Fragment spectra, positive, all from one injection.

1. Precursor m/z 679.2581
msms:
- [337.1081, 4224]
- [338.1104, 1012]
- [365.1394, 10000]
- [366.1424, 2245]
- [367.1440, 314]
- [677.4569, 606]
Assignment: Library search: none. Ranked ion formulas (unconfirmed): C40H39O10+, score 0.12. Retention time: 9.1 min.

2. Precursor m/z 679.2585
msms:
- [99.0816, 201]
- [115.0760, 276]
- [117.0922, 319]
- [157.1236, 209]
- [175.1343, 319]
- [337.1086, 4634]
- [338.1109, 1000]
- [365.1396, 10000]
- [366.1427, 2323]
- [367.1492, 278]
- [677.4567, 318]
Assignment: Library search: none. Ranked ion formulas (unconfirmed): C33H43O15+, score 0.16; C31H44NaO15+, score 0.08; C40H39O10+, score 0.08. Retention time: 9.1 min.

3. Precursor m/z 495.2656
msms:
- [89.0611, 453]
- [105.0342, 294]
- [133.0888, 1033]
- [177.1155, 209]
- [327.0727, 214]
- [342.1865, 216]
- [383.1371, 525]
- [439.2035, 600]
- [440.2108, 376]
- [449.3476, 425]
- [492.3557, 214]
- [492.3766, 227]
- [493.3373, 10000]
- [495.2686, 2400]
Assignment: Composition C30H40O4P+; not identified further. A better scan would help confirm this. Some main peaks are unassigned, so the spectrum may be mixed. Retention time: 8.0 min.

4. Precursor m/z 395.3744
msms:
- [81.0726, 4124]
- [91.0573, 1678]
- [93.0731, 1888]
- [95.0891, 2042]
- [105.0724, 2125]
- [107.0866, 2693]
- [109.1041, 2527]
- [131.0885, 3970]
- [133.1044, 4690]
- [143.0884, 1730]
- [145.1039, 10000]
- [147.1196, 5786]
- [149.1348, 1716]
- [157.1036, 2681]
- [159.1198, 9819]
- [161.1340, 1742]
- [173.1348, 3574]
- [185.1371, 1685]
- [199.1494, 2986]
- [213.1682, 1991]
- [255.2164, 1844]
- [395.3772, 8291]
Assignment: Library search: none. No confident formula. By mass alone: 149.1348 C11H17+. Retention time: 7.8 min.

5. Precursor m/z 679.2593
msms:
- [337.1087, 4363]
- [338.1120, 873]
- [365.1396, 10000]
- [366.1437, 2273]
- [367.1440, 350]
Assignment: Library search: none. Ranked ion formulas (unconfirmed): C33H43O15+, score 0.24; C31H44NaO15+, score 0.10. Retention time: 8.9 min.

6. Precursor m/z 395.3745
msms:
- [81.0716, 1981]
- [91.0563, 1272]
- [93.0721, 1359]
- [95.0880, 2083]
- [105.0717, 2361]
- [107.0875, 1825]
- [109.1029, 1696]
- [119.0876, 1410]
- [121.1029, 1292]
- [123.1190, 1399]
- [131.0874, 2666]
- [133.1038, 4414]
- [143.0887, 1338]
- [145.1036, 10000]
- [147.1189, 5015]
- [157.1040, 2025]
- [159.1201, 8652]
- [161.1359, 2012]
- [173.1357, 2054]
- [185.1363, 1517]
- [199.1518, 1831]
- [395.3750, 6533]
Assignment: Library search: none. No confident formula. By mass alone: 123.1190 C9H15+, 121.1029 C9H13+, 109.1029 C8H13+, 107.0875 C8H11+, 93.0721 C7H9+, 81.0716 C6H9+. Retention time: 7.9 min.

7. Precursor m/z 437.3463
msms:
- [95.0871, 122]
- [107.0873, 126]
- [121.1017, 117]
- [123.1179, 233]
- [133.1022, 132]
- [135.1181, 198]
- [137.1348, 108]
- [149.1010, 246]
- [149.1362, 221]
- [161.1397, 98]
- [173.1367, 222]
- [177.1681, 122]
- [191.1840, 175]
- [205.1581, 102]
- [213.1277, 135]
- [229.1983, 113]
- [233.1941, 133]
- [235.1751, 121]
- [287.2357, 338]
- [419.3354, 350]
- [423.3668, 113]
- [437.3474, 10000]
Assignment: Best ion formula, uncertain: C30H45O2+. Estimated probability 0.61. Retention time: 8.9 min.
Annotated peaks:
- m/z 95.0871 C7H11+
- m/z 107.0873 C8H11+
- m/z 121.1017 C9H13+
- m/z 123.1179 C9H15+
- m/z 133.1022 C10H13+
- m/z 135.1181 C10H15+
- m/z 137.1348 C10H17+
- m/z 205.1581 C14H21O+
- m/z 213.1277 C15H17O+
- m/z 229.1983 C17H25+
- m/z 287.2357 C20H31O+
- m/z 419.3354 C30H43O+
- m/z 437.3474 C30H45O2+ precursor

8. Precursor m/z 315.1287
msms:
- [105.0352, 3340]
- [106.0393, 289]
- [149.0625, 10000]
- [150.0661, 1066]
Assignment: Best ion formula, uncertain: C18H19O5+. Some main peaks are unassigned, so the spectrum may be mixed. Retention time: 8.0 min.

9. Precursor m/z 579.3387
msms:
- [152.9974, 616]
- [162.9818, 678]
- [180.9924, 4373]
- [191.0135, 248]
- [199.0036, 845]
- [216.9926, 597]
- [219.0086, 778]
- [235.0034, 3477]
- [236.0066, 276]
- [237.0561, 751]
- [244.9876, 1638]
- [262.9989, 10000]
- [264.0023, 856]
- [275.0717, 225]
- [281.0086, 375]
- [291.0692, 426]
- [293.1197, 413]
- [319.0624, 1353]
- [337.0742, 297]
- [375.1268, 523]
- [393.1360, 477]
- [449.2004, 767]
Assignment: Best ion formula, uncertain: C28H52O10P+. A better scan would help confirm this. Retention time: 8.3 min.

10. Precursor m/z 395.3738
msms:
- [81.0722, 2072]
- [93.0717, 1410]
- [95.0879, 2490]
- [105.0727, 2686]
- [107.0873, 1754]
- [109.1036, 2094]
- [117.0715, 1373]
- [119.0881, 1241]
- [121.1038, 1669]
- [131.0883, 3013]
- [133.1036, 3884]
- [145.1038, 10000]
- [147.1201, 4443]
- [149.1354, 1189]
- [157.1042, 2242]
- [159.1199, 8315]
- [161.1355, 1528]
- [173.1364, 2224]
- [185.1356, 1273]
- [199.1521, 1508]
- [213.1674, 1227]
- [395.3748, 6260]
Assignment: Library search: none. No confident formula. By mass alone: 109.1036 C8H13+, 107.0873 C8H11+, 95.0879 C7H11+, 93.0717 C7H9+, 81.0722 C6H9+. Retention time: 7.9 min.

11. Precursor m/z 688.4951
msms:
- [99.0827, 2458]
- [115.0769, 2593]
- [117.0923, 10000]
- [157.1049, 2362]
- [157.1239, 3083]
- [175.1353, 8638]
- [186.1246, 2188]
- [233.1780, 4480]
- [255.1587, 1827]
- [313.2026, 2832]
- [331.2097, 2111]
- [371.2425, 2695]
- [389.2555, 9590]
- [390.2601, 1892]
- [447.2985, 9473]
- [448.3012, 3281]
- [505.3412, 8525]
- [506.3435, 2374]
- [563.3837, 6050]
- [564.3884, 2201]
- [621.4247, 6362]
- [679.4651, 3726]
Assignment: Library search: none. No confident formula. By mass alone: 99.0827 C6H11O+. Retention time: 9.0 min.

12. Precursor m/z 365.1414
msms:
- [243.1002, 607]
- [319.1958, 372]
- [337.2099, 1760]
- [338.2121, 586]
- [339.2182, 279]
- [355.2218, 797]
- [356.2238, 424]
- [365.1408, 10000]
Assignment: Best ion formula, uncertain: C20H22NaO5+. A better scan would help confirm this. Retention time: 8.1 min.

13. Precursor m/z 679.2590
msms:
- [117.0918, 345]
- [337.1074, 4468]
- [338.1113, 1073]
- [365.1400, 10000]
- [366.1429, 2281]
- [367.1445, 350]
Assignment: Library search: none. Ranked ion formulas (unconfirmed): C33H43O15+, score 0.19; C31H44NaO15+, score 0.11; C40H39O10+, score 0.08. Retention time: 9.0 min.

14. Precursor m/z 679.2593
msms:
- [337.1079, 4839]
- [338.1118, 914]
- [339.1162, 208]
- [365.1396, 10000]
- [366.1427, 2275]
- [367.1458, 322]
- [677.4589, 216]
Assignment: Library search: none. Ranked ion formulas (unconfirmed): C33H43O15+, score 0.30; C40H39O10+, score 0.12; C28H43N2O17+, score 0.12. Retention time: 9.2 min.

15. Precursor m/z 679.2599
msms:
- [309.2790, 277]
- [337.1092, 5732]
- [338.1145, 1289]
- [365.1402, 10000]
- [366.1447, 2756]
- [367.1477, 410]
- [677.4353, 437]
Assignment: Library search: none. Ranked ion formulas (unconfirmed): C33H43O15+, score 0.27. Retention time: 8.5 min.

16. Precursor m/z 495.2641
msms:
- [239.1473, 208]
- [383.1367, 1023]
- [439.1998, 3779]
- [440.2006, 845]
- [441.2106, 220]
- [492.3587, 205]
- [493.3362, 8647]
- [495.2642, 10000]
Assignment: Best ion formula, uncertain: C30H40O4P+. A better scan would help confirm this. Retention time: 8.1 min.

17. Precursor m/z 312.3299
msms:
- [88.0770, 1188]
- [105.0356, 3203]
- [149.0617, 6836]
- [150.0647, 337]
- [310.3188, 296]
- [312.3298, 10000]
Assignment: Composition C20H42NO+; not identified further. A better scan would help confirm this. Retention time: 8.9 min.

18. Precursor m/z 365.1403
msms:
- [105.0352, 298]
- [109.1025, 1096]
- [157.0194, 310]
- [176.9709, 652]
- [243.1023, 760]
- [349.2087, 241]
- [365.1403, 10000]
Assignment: Best ion formula, uncertain: C20H22NaO5+. A better scan would help confirm this. Estimated probability 0.89. Retention time: 8.7 min.
Annotated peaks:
- m/z 105.0352 C7H5O+
- m/z 109.1025 C8H13+
- m/z 365.1403 C20H22NaO5+ precursor

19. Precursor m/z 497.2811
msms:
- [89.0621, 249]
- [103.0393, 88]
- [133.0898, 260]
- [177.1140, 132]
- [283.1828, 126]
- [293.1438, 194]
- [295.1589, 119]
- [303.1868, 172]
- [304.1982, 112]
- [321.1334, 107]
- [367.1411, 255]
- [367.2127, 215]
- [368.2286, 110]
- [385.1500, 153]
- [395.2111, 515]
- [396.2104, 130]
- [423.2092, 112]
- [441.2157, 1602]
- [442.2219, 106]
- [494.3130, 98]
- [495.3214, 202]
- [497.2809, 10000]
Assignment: Best ion formula, uncertain: C24H42NaO9+. A better scan would help confirm this. Estimated probability 0.65. Retention time: 7.7 min.
Annotated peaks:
- m/z 89.0621 C4H9O2+
- m/z 103.0393 C4H7O3+
- m/z 177.1140 C8H17O4+
- m/z 295.1589 C16H23O5+
- m/z 321.1334 C15H22NaO6+
- m/z 367.1411 C16H24NaO8+
- m/z 385.1500 C16H26NaO9+
- m/z 395.2111 C21H31O7+
- m/z 441.2157 C20H34NaO9+

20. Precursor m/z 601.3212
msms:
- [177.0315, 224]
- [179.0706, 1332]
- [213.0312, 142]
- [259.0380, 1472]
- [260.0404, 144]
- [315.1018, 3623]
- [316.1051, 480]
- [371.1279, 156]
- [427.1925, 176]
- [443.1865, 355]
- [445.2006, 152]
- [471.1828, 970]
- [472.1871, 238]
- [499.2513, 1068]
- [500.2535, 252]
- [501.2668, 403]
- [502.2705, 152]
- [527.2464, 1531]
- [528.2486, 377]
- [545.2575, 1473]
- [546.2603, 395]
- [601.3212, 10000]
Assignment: Likely formula C28H51O10P ([M+Na]+, ion C28H51NaO10P+). A better scan would help confirm this. Estimated probability 0.73. Retention time: 8.2 min.
Annotated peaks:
- m/z 371.1279 C15H25NaO7P+
- m/z 471.1828 C20H33NaO9P+
- m/z 527.2464 C24H41NaO9P+
- m/z 545.2575 C24H43NaO10P+
- m/z 601.3212 C28H51NaO10P+ precursor

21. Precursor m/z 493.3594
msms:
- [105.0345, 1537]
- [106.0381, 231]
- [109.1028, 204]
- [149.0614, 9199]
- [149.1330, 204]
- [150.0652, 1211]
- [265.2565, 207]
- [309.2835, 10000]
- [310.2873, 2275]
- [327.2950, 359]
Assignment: Likely formula C29H48O6 ([M+H]+, ion C29H49O6+). A better scan would help confirm this. Estimated probability 0.90. Retention time: 8.6 min.
Annotated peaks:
- m/z 105.0345 C7H5O+
- m/z 149.0614 C9H9O2+
- m/z 309.2835 C20H37O2+
Candidates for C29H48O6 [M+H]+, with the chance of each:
- 18% CCCCCCC(O)CCCCCCCCCCC(=O)OCCOCCOC(=O)c1ccccc1 (in silico)
- 82% none of these

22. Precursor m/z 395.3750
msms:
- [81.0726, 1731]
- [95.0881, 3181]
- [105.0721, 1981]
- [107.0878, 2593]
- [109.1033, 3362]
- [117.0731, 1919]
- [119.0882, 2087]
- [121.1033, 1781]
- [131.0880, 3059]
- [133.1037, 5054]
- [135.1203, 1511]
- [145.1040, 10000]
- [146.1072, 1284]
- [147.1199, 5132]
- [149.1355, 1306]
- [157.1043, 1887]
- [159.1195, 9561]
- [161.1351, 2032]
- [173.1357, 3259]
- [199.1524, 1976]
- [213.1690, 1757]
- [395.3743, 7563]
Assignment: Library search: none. No confident formula. By mass alone: 121.1033 C9H13+, 109.1033 C8H13+, 107.0878 C8H11+. Retention time: 7.8 min.

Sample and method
Organism: Homo sapiens
Mass spectrometer: maXis
Preparation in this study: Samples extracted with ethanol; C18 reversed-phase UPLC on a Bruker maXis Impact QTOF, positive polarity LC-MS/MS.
Method: C18 RP-UPLC maXis Impact positive mode
Clinical group: healthy late preterm infant
Material: feces
Repository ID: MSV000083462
